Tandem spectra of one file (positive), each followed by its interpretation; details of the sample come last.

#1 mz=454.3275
> 20 %: [104.107 [C5H14NO+] 124.999 [C2H6O4P+] 184.074 [C5H15NO4P+] 454.329 [C22H49NO6P+ precursor]]
≤ 20 %: [86.098 91.056 95.083 97.101 [C7H13+] 98.984 [H4O4P+] 105.111 107.086 [C8H11+] 109.109 136.039 [C7H6NO2+] 149.133 [C11H17+] 181.027 185.084 186.108 240.098 311.258 [C19H35O3+ (C3H14NO3P lost)] 312.260 401.295 452.317]
-> Probably LPC O-14:0, C22H48NO6P, as [M+H]+. Retention 3.2 min.

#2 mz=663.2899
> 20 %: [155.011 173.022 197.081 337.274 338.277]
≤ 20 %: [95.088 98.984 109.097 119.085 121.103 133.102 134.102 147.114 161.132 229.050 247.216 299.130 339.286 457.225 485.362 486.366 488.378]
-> Low-mass fragments fit 133.102 C10H13+, 119.085 C9H11+. Formula: undetermined. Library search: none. Retention 3.3 min.

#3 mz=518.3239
> 20 %: [104.107 [C5H14NO+] 184.074 [C5H15NO4P+]]
≤ 20 %: [86.098 87.101 93.070 123.119 125.000 [C2H6O4P+] 146.983 174.022 185.078 202.017 252.270 [C17H34N+] 264.269 [C18H34N+] 265.272 282.281 311.260 312.265 335.258 457.225 500.314 516.314 518.326 [C26H49NO7P+ precursor]]
-> Likely formula C26H48NO7P ([M+H]+, ion C26H49NO7P+). Retention 3.1 min.

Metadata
Source: Mus musculus
Mass spectrometer: impact
Study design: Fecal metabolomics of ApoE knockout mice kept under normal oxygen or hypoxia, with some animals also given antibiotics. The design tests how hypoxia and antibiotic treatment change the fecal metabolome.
Genotype: ApoE knockout
Material: feces
Project: ApoE-Knockout Mice Hypoxia Antibiotics
